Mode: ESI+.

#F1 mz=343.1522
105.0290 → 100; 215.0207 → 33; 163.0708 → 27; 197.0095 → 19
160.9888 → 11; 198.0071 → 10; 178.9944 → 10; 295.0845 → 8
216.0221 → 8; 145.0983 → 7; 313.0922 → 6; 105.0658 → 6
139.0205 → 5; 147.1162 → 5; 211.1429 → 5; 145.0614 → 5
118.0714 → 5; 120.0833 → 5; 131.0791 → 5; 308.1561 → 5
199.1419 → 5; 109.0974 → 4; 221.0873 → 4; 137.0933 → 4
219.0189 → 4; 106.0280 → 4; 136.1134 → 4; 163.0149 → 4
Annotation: Composition C20H23O5+; not identified further. Much of the strong signal is not assigned to this ion. It comes off at 4.8 min.

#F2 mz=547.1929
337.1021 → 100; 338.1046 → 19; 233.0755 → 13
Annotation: Candidate ion formulas, none certain: C23H35N2O11S+ (82% of fragment height). It comes off at 4.1 min.

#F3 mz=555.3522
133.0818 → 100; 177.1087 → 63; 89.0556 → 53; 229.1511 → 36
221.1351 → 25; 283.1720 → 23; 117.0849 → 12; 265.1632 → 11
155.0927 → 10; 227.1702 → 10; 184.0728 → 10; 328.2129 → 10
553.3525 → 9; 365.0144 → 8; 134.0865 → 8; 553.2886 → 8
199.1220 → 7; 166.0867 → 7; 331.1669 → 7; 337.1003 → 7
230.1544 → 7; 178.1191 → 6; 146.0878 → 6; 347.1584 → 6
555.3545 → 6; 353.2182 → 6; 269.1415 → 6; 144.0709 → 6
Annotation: Best ion formula, uncertain: C30H51O9+. This scan alone may not settle the call. Much of the strong signal is not assigned to this ion. It comes off at 4.1 min.

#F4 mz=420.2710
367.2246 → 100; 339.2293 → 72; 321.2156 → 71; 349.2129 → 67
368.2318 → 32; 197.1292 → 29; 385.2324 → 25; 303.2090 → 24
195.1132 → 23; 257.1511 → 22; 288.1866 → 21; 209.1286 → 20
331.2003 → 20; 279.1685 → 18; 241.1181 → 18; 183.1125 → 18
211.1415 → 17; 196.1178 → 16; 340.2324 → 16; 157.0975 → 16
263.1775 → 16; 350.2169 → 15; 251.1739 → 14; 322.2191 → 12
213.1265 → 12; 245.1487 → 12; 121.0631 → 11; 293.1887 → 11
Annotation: Composition C24H38NO5+; not identified further. This scan alone may not settle the call. It comes off at 5.0 min.

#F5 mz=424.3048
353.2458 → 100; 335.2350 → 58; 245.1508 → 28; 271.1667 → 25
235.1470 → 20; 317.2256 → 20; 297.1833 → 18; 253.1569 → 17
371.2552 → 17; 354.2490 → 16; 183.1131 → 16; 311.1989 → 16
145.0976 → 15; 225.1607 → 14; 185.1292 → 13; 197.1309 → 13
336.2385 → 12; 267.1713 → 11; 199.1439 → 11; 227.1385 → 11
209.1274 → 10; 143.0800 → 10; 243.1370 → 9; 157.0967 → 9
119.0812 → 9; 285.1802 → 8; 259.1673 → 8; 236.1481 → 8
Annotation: [M+NH4]+ of C24H38O5; best candidate, uncertain: 7-Ketodeoxycholic acid, CC(CCC(=O)O)C1CCC2C3C(=O)CC4CC(O)CCC4(C)C3CC(O)C12C. Much of the strong signal is not assigned to this ion. It comes off at 5.1 min.

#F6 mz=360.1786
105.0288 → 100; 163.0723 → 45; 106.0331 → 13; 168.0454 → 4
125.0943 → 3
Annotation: Best ion formula, uncertain: C20H26NO5+. This scan alone may not settle the call. Much of the strong signal is not assigned to this ion. It comes off at 4.5 min.

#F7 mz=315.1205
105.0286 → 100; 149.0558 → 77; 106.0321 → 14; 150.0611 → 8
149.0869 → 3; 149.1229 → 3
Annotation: Composition C18H19O5+; not identified further. This scan alone may not settle the call. Much of the strong signal is not assigned to this ion. It comes off at 4.8 min.

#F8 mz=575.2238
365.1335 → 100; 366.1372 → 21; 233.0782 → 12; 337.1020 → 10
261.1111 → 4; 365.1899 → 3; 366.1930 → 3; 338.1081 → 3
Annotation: Likely formula C31H36O9 ([M+Na]+, ion C31H36NaO9+). This scan alone may not settle the call. (p = 0.74). It comes off at 4.1 min.

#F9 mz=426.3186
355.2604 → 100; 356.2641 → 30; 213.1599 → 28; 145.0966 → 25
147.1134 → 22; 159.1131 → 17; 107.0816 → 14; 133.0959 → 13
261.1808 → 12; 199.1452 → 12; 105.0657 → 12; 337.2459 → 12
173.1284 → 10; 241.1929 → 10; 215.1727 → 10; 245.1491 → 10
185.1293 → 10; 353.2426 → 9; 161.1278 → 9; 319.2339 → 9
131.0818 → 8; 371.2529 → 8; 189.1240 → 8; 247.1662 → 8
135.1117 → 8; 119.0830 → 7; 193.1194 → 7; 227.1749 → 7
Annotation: Composition C24H44NO5+; not identified further. This scan alone may not settle the call. Much of the strong signal is not assigned to this ion. It comes off at 4.9 min.

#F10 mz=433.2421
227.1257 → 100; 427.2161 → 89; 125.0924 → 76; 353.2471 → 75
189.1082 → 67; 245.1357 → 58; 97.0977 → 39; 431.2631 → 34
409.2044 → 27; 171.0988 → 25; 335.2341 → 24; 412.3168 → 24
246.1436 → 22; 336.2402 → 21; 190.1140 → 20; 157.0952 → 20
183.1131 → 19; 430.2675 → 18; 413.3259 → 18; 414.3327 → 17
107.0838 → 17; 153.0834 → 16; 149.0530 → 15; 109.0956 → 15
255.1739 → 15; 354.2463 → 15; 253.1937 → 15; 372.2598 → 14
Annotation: Best ion formula, uncertain: C21H37O9+. This scan alone may not settle the call. Much of the strong signal is not assigned to this ion. It comes off at 5.1 min.

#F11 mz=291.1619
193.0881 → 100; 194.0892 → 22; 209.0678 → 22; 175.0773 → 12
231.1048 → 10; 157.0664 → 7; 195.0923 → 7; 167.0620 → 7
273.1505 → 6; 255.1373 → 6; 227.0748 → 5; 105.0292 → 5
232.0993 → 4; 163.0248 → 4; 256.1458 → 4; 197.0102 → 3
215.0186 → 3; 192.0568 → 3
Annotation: Candidate ion formulas, none certain: C14H27O4S+ (33% of fragment height). It comes off at 4.2 min.

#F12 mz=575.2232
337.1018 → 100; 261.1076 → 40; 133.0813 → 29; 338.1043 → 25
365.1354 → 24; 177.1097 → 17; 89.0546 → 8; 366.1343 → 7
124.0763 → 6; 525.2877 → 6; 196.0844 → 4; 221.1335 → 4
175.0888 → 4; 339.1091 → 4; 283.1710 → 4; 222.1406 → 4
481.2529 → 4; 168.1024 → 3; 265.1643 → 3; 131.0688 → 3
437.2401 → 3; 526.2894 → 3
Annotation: Best ion formula, uncertain: C31H36NaO9+. This scan alone may not settle the call. It comes off at 4.7 min.

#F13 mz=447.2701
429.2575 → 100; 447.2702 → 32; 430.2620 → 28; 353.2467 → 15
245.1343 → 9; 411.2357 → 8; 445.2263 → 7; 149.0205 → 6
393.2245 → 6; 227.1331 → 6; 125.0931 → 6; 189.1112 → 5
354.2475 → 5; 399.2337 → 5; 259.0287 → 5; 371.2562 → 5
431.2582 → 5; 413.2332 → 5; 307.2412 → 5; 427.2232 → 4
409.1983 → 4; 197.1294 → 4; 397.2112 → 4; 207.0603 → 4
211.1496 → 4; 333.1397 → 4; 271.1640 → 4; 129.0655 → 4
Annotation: Likely formula C24H40O6 ([M+Na]+, ion C24H40NaO6+). It comes off at 5.1 min.

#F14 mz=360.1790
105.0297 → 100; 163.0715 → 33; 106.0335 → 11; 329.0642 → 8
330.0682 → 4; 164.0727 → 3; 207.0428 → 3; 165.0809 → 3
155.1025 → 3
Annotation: Composition C20H26NO5+; not identified further. This scan alone may not settle the call. Much of the strong signal is not assigned to this ion. It comes off at 5.0 min.

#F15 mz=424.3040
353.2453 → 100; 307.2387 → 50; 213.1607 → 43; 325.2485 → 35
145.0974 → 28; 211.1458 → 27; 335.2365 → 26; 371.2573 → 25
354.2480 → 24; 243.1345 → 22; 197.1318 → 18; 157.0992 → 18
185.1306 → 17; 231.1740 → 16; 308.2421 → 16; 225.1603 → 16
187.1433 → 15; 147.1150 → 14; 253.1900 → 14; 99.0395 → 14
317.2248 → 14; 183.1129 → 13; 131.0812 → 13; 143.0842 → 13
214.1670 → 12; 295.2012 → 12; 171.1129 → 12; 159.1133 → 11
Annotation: Likely formula C24H38O5 ([M+NH4]+, ion C24H42NO5+). Much of the strong signal is not assigned to this ion. It comes off at 4.7 min.

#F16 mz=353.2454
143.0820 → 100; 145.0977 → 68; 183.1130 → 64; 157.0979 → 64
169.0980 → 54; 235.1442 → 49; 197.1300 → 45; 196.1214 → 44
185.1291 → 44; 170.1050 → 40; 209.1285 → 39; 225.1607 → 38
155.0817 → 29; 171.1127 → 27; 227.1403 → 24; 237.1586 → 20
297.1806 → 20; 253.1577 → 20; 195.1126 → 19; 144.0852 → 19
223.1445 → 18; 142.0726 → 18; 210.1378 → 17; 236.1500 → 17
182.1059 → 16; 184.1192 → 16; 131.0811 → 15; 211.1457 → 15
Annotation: Composition C24H33O2+; not identified further. Possibly formed in the source. Much of the strong signal is not assigned to this ion. It comes off at 5.1 min.

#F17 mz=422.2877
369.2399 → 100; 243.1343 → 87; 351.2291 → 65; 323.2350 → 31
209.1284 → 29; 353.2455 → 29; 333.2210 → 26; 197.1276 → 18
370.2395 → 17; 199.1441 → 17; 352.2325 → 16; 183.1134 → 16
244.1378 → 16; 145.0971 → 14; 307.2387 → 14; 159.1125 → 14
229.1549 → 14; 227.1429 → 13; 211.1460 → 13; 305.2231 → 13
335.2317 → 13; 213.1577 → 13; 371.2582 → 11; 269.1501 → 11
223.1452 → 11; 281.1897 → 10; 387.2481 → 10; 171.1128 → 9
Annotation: Composition C24H40NO5+; not identified further. This scan alone may not settle the call. Much of the strong signal is not assigned to this ion. It comes off at 5.2 min.

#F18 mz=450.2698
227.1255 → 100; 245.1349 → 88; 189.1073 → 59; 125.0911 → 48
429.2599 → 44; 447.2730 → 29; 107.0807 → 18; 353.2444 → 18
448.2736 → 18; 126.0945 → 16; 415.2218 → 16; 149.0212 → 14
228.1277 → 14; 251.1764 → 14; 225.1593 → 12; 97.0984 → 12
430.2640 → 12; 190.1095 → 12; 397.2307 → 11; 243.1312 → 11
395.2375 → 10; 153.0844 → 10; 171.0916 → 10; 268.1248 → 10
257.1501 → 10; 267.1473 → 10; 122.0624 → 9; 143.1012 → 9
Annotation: Best ion formula, uncertain: C21H40NO9+. This scan alone may not settle the call. Much of the strong signal is not assigned to this ion. It comes off at 5.1 min.

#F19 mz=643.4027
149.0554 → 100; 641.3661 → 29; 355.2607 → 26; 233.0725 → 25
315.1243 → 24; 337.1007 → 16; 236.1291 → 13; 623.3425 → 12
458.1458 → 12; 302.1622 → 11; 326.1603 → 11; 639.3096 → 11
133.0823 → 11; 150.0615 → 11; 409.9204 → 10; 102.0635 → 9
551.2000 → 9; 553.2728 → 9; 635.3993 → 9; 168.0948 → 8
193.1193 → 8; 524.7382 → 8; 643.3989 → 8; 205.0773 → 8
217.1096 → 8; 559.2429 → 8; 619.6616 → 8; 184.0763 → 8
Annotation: Best ion formula, uncertain: C34H59O11+. This scan alone may not settle the call. Much of the strong signal is not assigned to this ion. It comes off at 4.3 min.

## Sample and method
Species: Homo sapiens
MS platform: maXis
Study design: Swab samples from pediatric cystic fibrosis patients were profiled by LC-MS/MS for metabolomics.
Clinical group: pediatric cystic fibrosis
Method: maXis LC-MS/MS
Study: Pediatric CF samples
Tags: Cystic fibrosis, pediatric
Repository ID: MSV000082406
